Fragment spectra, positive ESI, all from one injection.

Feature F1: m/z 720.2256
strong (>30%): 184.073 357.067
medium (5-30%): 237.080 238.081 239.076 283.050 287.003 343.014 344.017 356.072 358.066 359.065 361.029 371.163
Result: Candidate ion formulas, none certain: C29H42N3O16S+, score 0.10. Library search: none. Eluted at 15.2 min.

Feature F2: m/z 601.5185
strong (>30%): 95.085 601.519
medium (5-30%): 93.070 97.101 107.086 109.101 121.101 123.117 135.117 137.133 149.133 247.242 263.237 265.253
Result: Likely formula C39H70O5 ([M+H-H2O]+, ion C39H69O4+). Eluted at 15.4 min.
Peak assignments: 601.519 precursor; 265.253 C18H33O+; 263.237 C18H31O+; 247.242 C18H31+; 149.133 C11H17+; 137.133 C10H17+; 135.117 C10H15+; 123.117 C9H15+; 121.101 C9H13+; 109.101 C8H13+; 107.086 C8H11+; 97.101 C7H13+; 95.085 C7H11+; 93.070 C7H9+

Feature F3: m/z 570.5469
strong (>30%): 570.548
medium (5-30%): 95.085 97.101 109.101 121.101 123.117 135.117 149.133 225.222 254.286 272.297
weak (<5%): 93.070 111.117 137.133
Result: Low-mass fragments fit 149.133 C11H17+, 137.133 C10H17+, 135.117 C10H15+, 123.117 C9H15+, 121.101 C9H13+, 111.117 C8H15+, 109.101 C8H13+, 97.101 C7H13+, 95.085 C7H11+, 93.070 C7H9+. No formula scored well. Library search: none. Eluted at 15.4 min.

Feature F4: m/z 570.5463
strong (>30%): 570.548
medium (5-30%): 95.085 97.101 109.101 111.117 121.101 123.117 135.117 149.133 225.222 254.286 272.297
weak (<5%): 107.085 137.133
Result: Low-mass fragments fit 149.133 C11H17+, 137.133 C10H17+, 135.117 C10H15+, 123.117 C9H15+, 121.101 C9H13+, 111.117 C8H15+, 109.101 C8H13+, 107.085 C8H11+, 97.101 C7H13+, 95.085 C7H11+. No formula scored well. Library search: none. Eluted at 15.5 min.

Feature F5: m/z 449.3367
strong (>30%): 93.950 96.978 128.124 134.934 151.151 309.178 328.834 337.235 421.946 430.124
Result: Ion formula probably C26H45N2O4+. A better scan would help confirm this. Eluted at 15.6 min.

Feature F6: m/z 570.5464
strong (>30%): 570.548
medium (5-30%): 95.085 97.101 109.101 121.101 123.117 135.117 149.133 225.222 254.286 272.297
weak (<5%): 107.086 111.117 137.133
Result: Low-mass fragments fit 149.133 C11H17+, 137.133 C10H17+, 135.117 C10H15+, 123.117 C9H15+, 121.101 C9H13+, 111.117 C8H15+, 109.101 C8H13+, 107.086 C8H11+, 97.101 C7H13+, 95.085 C7H11+. No formula scored well. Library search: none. Eluted at 15.8 min.

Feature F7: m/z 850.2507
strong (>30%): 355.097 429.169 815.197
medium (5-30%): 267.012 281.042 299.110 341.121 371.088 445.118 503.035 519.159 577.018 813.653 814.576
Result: Likely siloxane background ion. A better scan would help confirm this. Eluted at 15.8 min.

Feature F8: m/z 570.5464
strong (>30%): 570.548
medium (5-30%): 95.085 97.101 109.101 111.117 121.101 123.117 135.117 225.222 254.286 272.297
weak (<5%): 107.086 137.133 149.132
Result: Low-mass fragments fit 149.132 C11H17+, 137.133 C10H17+, 135.117 C10H15+, 123.117 C9H15+, 121.101 C9H13+, 111.117 C8H15+, 109.101 C8H13+, 107.086 C8H11+, 97.101 C7H13+, 95.085 C7H11+. No formula scored well. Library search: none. Eluted at 15.9 min.

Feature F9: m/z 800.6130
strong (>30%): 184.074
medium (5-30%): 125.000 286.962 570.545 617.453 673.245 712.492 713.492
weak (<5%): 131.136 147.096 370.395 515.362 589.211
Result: Ion formula probably C45H87NO8P+. Eluted at 16.0 min.
Peak assignments: 617.453 C34H66O7P+ (C11H21NO lost); 570.545 C35H72NO4+; 184.074 C5H15NO4P+; 125.000 C2H6O4P+

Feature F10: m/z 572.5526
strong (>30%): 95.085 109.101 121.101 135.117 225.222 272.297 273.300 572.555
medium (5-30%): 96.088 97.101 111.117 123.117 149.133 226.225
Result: Low-mass fragments fit 149.133 C11H17+, 135.117 C10H15+, 123.117 C9H15+, 121.101 C9H13+, 111.117 C8H15+, 109.101 C8H13+, 97.101 C7H13+, 95.085 C7H11+. No formula scored well. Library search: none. Eluted at 16.0 min.

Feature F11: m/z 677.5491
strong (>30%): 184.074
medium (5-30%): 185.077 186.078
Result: Ion formula probably C37H76N2O6P+. The selected precursor is its M+2 isotope peak. Eluted at 16.0 min.

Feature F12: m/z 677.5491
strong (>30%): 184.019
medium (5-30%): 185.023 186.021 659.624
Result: Ion formula probably C37H76N2O6P+. The selected precursor is its M+2 isotope peak. Eluted at 16.0 min.

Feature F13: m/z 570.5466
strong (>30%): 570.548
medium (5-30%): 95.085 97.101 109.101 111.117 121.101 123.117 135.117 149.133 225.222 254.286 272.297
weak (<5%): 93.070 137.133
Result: Low-mass fragments fit 149.133 C11H17+, 137.133 C10H17+, 135.117 C10H15+, 123.117 C9H15+, 121.101 C9H13+, 111.117 C8H15+, 109.101 C8H13+, 97.101 C7H13+, 95.085 C7H11+, 93.070 C7H9+. No formula scored well. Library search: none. Eluted at 16.1 min.

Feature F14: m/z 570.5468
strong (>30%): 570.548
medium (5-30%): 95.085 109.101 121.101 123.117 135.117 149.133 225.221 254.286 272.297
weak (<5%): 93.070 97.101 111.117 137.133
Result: Low-mass fragments fit 149.133 C11H17+, 137.133 C10H17+, 135.117 C10H15+, 123.117 C9H15+, 121.101 C9H13+, 111.117 C8H15+, 109.101 C8H13+, 97.101 C7H13+, 95.085 C7H11+, 93.070 C7H9+. No formula scored well. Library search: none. Eluted at 16.1 min.

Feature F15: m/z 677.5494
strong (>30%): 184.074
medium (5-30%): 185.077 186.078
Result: Ion formula probably C37H76N2O6P+. The selected precursor is its M+2 isotope peak. Eluted at 16.1 min.

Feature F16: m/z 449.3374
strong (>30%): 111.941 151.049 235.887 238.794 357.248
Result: Ion formula probably C26H45N2O4+. A better scan would help confirm this. Eluted at 16.2 min.

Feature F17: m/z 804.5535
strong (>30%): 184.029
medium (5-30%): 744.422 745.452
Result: Composition C46H79NO8P+; not identified further. Class: Glycerophospholipids. A better scan would help confirm this. Eluted at 16.4 min.
Peak assignments: 184.029 C8H9O3P+•

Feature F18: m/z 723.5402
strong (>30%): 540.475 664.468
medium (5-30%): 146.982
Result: A weak lead: SM 34:2;O2, C39H77N2O6P, [M+Na]+. Eluted at 16.4 min.
Peak assignments: 664.468 C36H68NNaO6P+ (C3H9N lost); 540.475 C34H63NNaO2+ (C5H14NO4P lost); 146.982 C2H5NaO4P+

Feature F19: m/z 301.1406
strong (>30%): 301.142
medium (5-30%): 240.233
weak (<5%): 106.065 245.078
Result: Ion formula probably C16H22NaO4+. Eluted at 16.5 min.

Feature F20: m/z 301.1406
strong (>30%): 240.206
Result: Ion formula probably C16H22NaO4+. A better scan would help confirm this. Much of the strong signal is not assigned to this ion. Eluted at 16.6 min.

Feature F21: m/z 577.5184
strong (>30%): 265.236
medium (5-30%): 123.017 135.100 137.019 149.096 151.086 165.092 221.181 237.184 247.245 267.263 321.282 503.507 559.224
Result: Composition C37H69O4+; not identified further. A better scan would help confirm this. Much of the strong signal is not assigned to this ion. Eluted at 16.6 min.

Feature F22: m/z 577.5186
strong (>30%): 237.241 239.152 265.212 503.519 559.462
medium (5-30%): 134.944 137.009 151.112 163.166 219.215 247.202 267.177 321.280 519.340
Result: Ion formula probably C37H69O4+. Much of the strong signal is not assigned to this ion. Eluted at 16.8 min.

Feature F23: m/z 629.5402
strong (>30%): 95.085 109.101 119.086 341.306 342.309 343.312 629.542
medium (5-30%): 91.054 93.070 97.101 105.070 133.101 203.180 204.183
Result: Ion formula probably C41H71O4+. Class: Glycerolipids. The selected precursor is its M+2 isotope peak. Eluted at 17.0 min.

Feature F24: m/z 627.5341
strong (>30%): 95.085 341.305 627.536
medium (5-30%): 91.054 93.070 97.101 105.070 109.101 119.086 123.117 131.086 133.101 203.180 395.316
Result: Ion formula probably C41H71O4+. Eluted at 17.0 min.
Peak assignments: 627.536 precursor; 395.316 C24H43O4+; 341.305 C21H41O3+; 203.180 C15H23+; 133.101 C10H13+; 131.086 C10H11+; 123.117 C9H15+; 119.086 C9H11+; 109.101 C8H13+; 105.070 C8H9+; 97.101 C7H13+; 95.085 C7H11+; 93.070 C7H9+; 91.054 C7H7+

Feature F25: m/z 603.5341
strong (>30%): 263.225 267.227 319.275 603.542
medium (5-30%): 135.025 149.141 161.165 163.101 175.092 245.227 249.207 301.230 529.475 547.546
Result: Low-mass fragments fit 161.165 C8H21N2O+. No formula scored well. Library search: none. Eluted at 17.2 min.

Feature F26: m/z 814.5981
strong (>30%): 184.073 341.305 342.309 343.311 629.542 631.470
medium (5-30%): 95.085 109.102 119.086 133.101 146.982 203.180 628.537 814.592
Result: Low-mass fragments fit 133.101 C10H13+, 119.086 C9H11+, 109.102 C8H13+, 95.085 C7H11+. No formula scored well. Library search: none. Eluted at 17.2 min.

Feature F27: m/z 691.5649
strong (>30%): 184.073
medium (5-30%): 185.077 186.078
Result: Likely inorganic or metal-containing ion. A better scan would help confirm this. Eluted at 17.2 min.

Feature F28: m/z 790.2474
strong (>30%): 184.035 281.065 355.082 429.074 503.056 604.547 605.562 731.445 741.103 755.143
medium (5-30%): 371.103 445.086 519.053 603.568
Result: Likely siloxane background ion. A better scan would help confirm this. Eluted at 17.3 min.

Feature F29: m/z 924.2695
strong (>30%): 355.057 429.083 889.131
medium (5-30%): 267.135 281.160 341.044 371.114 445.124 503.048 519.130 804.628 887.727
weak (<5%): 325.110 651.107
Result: Likely siloxane background ion. A better scan would help confirm this. Eluted at 17.6 min.

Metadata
Organism or sample type: Homo sapiens
Acquired on: LTQ Velos ETD
Method: LC-MS/MS lipidomics positive mode
Material: blood plasma
Clinical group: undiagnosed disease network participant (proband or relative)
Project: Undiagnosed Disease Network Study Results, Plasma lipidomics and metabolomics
